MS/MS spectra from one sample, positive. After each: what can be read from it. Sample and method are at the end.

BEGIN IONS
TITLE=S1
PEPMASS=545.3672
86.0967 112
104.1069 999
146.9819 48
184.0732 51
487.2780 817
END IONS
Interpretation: Likely formula C26H55N2O6P ([M+Na]+, ion C26H55N2NaO6P+). (p = 0.88).
Peak assignments: 146.9819: C2H5NaO4P+ | 104.1069: C5H14NO+ | 86.0967: C5H12N+

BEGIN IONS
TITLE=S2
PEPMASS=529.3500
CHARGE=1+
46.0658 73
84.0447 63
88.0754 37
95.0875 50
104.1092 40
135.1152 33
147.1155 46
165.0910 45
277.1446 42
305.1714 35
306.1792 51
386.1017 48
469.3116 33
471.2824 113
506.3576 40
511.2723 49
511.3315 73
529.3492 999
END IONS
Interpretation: Low-mass fragments fit 88.0754 C4H10NO+, 84.0447 C4H6NO+, 46.0658 C2H8N+. Possible markers: 84.0447 (glutamate or glutamine fragment).

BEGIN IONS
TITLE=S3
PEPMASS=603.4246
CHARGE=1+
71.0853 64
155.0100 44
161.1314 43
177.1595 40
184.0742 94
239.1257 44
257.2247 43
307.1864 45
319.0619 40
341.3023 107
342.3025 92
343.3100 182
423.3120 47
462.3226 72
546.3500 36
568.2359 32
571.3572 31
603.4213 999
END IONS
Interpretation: Low-mass fragments fit 71.0853 C5H11+.

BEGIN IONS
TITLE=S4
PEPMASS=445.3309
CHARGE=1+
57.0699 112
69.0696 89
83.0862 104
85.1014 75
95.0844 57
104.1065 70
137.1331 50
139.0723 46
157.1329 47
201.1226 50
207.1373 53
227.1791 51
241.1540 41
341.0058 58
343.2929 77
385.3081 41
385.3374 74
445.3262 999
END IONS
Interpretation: Mass differences fit C2H4O2 to 385.3081. Low-mass fragments fit 137.1331 C10H17+, 104.1065 C5H14NO+, 85.1014 C6H13+, 83.0862 C6H11+, 69.0696 C5H9+, 57.0699 C4H9+. Possible markers: 104.1065 (choline).

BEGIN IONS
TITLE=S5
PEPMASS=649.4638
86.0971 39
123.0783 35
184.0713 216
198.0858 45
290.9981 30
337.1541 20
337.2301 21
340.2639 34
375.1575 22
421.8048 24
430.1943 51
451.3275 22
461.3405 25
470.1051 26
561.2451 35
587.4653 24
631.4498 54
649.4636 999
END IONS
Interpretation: Mass differences fit H2O to 631.4498. Low-mass fragments fit 86.0971 C5H12N+.

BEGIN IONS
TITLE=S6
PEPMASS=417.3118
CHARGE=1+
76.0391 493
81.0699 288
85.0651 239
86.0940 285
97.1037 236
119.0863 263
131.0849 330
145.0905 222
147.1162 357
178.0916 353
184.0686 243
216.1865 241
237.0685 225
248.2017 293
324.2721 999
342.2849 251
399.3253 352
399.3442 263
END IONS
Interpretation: Low-mass fragments fit 147.1162 C11H15+, 131.0849 C10H11+, 119.0863 C9H11+, 81.0699 C6H9+, 76.0391 C2H6NO2+.

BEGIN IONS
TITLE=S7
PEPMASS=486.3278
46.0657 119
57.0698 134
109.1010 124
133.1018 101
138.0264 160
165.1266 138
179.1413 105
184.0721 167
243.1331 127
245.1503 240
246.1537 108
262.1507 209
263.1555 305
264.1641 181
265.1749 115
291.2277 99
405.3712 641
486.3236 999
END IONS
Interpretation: Low-mass fragments fit 133.1018 C10H13+, 109.1010 C8H13+, 57.0698 C4H9+, 46.0657 C2H8N+.

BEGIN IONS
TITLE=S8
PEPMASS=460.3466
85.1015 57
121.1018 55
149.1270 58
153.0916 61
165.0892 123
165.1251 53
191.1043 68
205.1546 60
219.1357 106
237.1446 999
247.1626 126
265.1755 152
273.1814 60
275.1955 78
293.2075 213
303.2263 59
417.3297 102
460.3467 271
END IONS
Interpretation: Low-mass fragments fit 121.1018 C9H13+, 85.1015 C6H13+.

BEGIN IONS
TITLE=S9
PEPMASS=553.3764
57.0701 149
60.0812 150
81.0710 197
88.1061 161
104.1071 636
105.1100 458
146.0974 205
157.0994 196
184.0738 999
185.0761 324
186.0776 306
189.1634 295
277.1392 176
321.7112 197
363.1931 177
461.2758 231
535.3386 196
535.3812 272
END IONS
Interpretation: Low-mass fragments fit 146.0974 C10H12N+, 104.1071 C5H14NO+, 60.0812 C3H10N+, 57.0701 C4H9+. Possible markers: 104.1071 (choline).

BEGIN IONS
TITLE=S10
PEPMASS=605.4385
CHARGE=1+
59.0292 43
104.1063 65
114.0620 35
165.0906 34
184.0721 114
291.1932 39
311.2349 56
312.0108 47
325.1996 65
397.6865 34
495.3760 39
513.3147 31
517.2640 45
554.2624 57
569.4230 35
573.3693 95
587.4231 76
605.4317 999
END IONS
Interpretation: Low-mass fragments fit 104.1063 C5H14NO+. Possible markers: 104.1063 (choline).

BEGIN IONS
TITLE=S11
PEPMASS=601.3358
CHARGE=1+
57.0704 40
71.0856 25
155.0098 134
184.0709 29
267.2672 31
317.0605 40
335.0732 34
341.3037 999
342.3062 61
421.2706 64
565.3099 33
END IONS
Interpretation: Probably LPI 18:0, C27H53O12P, as [M+H]+. (p = 0.74).
Peak assignments: 421.2706: C21H42O6P+ loss of C6H12O6 | 341.3037: C21H41O3+ | 155.0098: C3H8O5P+ | 57.0704: C4H9+

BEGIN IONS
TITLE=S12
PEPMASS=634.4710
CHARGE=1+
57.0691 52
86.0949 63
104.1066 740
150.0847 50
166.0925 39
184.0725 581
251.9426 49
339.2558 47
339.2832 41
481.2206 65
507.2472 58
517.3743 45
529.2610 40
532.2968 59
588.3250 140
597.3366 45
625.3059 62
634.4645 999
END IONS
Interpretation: Low-mass fragments fit 104.1066 C5H14NO+, 57.0691 C4H9+. Possible markers: 104.1066 (choline).

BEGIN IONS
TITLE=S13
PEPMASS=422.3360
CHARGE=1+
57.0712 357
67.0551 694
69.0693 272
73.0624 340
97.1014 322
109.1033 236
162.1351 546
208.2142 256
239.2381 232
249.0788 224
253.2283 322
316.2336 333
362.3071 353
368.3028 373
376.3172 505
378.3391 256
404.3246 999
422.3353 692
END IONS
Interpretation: Mass differences fit H2O to 404.3246, 3 H2O to 368.3028. Ranked ion formulas (unconfirmed): C24H44N3O3+ (63% of fragment height). If right, neutral C24H43N3O3, [M+H]+. Under C24H44N3O3+: fragment formulas: 404.3246 C24H42N3O2+, 362.3071 C23H40NO2+, 253.2283 C15H29N2O+, 239.2381 C16H31O+, 97.1014 C7H13+, 69.0693 C5H9+, 67.0551 C5H7+.

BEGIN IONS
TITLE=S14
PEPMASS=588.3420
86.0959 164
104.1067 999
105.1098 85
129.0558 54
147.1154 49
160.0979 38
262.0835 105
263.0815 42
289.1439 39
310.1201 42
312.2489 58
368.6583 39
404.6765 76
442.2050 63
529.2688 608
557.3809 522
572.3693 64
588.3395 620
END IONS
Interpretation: Mass differences fit C3H9N to 529.2688. Low-mass fragments fit 104.1067 C5H14NO+, 86.0959 C5H12N+. Possible markers: 104.1067 (choline).

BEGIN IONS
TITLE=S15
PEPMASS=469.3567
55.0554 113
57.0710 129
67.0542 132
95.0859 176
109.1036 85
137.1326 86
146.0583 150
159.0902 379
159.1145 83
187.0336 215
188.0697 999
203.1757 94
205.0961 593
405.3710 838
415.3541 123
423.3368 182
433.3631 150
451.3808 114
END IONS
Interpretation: Low-mass fragments fit 137.1326 C10H17+, 95.0859 C7H11+, 67.0542 C5H7+, 57.0710 C4H9+, 55.0554 C4H7+.

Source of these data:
Source: Homo sapiens
Acquired on: 6545 Q-TOF LC/MS
Study: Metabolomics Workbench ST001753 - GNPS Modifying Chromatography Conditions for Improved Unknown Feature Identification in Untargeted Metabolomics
